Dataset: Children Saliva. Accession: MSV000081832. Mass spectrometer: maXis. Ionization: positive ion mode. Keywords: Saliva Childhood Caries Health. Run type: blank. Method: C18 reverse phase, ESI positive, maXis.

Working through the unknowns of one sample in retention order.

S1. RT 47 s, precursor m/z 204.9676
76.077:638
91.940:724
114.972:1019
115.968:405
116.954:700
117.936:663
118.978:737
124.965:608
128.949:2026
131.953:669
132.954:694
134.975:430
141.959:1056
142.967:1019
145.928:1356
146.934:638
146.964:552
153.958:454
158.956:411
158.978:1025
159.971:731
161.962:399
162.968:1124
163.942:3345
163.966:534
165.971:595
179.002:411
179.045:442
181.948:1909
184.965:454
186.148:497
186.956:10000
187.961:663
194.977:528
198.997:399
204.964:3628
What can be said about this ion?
Losses from the precursor: H2O to 186.956. Formula candidates: C5H3Cl2N4O+ (score 0.09, explains 36%). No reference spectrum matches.

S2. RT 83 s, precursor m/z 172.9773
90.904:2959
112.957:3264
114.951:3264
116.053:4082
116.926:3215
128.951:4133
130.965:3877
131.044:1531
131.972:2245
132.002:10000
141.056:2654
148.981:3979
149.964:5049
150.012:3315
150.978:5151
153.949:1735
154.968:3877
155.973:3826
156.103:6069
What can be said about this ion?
Losses from the precursor: C2H2O to 130.965, C2H4O2 to 112.957. Formula: undetermined. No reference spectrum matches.

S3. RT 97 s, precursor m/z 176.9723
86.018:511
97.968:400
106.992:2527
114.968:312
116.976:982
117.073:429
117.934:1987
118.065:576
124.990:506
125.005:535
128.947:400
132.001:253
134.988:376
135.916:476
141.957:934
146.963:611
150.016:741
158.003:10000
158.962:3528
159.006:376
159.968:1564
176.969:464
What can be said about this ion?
Losses from the precursor: H2O to 158.962. Formula: undetermined. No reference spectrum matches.

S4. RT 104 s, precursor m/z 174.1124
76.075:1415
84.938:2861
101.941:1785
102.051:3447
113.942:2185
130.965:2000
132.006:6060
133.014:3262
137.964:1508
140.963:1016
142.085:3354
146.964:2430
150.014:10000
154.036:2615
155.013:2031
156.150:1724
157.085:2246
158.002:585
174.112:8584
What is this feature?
Tentative composition C8H16NO3+. Some main peaks are unassigned, so the spectrum may be mixed.

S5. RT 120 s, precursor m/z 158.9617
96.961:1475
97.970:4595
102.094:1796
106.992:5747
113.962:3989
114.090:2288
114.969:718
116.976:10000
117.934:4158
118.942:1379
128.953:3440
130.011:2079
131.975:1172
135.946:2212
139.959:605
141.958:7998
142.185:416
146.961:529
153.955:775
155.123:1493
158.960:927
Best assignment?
Reads as inorganic or metal-containing ion.

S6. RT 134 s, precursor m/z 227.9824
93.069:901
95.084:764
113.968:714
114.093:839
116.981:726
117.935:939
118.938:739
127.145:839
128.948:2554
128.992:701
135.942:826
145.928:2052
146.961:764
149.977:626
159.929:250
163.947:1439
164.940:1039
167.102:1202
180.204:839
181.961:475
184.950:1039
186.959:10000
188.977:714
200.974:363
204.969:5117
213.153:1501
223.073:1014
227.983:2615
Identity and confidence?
Reads as inorganic or metal-containing ion. A better scan would help confirm this.

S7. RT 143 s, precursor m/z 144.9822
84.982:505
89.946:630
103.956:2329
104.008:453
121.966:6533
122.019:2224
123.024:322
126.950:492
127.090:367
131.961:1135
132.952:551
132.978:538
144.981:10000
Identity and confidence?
Probably not a sample metabolite as such: iron adduct ion, FeC3H7NO2+.

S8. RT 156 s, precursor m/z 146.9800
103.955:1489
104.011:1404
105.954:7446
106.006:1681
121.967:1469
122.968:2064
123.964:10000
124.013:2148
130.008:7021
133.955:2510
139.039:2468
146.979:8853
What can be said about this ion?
Reads as inorganic or metal-containing ion.

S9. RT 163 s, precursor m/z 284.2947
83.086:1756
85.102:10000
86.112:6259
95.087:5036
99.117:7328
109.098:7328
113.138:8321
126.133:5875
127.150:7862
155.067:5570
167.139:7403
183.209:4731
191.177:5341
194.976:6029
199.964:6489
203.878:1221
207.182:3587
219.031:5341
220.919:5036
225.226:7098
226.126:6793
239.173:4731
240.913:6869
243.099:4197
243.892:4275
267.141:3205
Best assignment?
Tentative composition C18H38NO+. Some main peaks are unassigned, so the spectrum may be mixed.

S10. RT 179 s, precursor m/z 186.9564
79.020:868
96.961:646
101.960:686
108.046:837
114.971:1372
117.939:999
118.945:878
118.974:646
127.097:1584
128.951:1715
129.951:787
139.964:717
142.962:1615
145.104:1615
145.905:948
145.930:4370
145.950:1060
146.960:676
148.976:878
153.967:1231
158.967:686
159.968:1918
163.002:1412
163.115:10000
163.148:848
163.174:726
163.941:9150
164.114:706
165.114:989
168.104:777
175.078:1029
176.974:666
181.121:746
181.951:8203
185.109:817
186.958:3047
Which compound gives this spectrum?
Formula: undetermined. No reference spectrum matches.

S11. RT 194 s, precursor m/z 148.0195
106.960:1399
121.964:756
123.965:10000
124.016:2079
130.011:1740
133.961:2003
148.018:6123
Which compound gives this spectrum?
Reads as inorganic or metal-containing ion.

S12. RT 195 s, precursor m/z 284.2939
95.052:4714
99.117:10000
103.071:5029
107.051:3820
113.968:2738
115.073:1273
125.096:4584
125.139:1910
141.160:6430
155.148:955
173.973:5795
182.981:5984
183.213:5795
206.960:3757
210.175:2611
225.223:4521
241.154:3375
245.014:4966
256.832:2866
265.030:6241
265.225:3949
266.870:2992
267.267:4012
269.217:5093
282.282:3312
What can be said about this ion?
Tentative composition C18H38NO+.

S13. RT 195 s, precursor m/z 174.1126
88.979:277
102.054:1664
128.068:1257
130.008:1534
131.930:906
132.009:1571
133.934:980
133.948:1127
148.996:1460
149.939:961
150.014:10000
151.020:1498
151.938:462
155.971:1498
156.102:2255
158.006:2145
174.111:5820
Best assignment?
Ion C8H16NO3+, likely [M+H]+ of C8H15NO3; structure open. Some main peaks are unassigned, so the spectrum may be mixed.

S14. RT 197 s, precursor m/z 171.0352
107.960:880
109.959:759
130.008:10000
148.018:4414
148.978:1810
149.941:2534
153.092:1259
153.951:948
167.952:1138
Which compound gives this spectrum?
Probably not a sample metabolite as such: calcium adduct ion, CaC9H9N+.

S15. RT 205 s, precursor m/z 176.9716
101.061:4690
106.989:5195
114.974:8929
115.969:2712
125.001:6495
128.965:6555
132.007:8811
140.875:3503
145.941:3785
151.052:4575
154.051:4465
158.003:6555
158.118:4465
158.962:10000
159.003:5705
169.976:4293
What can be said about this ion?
Tentative composition CH7O6P2+. Some main peaks are unassigned, so the spectrum may be mixed.
